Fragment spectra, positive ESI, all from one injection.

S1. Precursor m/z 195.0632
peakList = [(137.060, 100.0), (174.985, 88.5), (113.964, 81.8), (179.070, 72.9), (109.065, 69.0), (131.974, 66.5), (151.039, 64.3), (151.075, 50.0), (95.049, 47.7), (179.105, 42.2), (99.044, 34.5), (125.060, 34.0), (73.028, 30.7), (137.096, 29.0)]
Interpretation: Tentative composition C8H12NaO4+. RT = 0.7 min

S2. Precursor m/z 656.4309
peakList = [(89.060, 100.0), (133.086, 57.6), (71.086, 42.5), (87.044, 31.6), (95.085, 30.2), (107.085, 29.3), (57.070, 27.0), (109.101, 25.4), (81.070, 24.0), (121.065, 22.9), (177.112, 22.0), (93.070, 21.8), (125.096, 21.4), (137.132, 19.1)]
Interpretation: By mass alone: 137.132 C10H17+, 133.086 C6H13O3+, 121.065 C8H9O+, 109.101 C8H13+, 107.085 C8H11+, 95.085 C7H11+, 93.070 C7H9+, 89.060 C4H9O2+, 87.044 C4H7O2+, 81.070 C6H9+, 71.086 C5H11+, 57.070 C4H9+. No formula scored well. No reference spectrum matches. RT = 6.8 min

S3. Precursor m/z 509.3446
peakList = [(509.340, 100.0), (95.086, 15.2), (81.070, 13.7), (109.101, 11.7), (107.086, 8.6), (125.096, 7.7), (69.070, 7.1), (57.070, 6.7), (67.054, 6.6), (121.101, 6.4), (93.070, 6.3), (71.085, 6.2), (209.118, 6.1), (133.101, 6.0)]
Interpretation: By mass alone: 133.101 C10H13+, 109.101 C8H13+, 107.086 C8H11+, 95.086 C7H11+, 93.070 C7H9+, 81.070 C6H9+, 71.085 C5H11+, 69.070 C5H9+, 67.054 C5H7+, 57.070 C4H9+. Tentative formulas, best first: C27H50NaO7+ (score 0.26, explains 88%). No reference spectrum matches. RT = 8.1 min

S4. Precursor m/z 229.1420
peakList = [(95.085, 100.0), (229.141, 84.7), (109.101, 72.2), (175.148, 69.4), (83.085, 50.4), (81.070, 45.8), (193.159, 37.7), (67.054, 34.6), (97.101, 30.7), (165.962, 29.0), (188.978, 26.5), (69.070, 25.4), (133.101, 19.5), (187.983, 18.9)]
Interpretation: By mass alone: 109.101 C8H13+, 97.101 C7H13+, 95.085 C7H11+, 83.085 C6H11+, 81.070 C6H9+, 69.070 C5H9+, 67.054 C5H7+. No formula scored well. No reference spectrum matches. RT = 8.2 min

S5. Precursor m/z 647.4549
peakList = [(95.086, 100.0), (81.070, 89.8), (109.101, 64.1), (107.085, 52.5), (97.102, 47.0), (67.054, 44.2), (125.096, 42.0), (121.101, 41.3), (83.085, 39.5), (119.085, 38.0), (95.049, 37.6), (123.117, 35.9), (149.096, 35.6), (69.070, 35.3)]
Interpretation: By mass alone: 149.096 C10H13O+, 123.117 C9H15+, 119.085 C9H11+, 109.101 C8H13+, 107.085 C8H11+, 97.102 C7H13+, 95.086 C7H11+, 95.049 C6H7O+, 83.085 C6H11+, 81.070 C6H9+, 69.070 C5H9+, 67.054 C5H7+. Tentative formulas, best first: C35H67O8S+ (score 0.11, explains 96%). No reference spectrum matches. RT = 8.3 min

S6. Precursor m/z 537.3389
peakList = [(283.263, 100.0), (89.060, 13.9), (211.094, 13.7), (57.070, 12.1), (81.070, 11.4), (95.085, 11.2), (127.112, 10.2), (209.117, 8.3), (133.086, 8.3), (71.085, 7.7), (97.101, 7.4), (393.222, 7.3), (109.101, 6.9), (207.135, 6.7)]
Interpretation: By mass alone: 133.086 C6H13O3+, 127.112 C8H15O+, 109.101 C8H13+, 97.101 C7H13+, 95.085 C7H11+, 89.060 C4H9O2+, 81.070 C6H9+, 71.085 C5H11+, 57.070 C4H9+. Tentative formulas, best first: C28H50NaO8+ (score 0.22, explains 96%). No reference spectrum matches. RT = 8.4 min

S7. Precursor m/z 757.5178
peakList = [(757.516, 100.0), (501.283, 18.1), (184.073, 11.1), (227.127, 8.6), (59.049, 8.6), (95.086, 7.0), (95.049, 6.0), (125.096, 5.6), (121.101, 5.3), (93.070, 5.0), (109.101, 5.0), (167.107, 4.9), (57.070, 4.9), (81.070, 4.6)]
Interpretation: By mass alone: 167.107 C10H15O2+, 109.101 C8H13+, 95.086 C7H11+, 95.049 C6H7O+, 93.070 C7H9+, 81.070 C6H9+, 59.049 C3H7O+, 57.070 C4H9+. Tentative formulas, best first: C45H74O7P+ (score 0.15, explains 96%). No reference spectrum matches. RT = 9.4 min

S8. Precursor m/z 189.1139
peakList = [(189.113, 100.0, "precursor"), (148.087, 85.6, "C8H10N3+ loss of C2H3N"), (149.023, 34.8), (149.082, 33.6, "C7H9N4+ loss of C3H4"), (107.060, 18.9, "C6H7N2+ loss of C4H6N2"), (172.087, 13.8, "C10H10N3+ loss of NH3"), (106.904, 12.5), (144.981, 11.2), (121.966, 11.1), (147.931, 7.9), (147.066, 6.6, "C7H7N4+ loss of C3H6"), (173.082, 6.3, "C9H9N4+ loss of CH4"), (108.056, 5.9, "C5H6N3+ loss of C5H7N"), (88.021, 4.3)]
Interpretation: The ion is C10H13N4+. This scan alone may not settle the call. RT = 9.5 min

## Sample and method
Source given for the study: built environment
Mass spectrometer: Q Exactive
Run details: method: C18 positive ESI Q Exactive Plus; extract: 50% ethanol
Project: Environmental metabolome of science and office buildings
Keywords: built environment
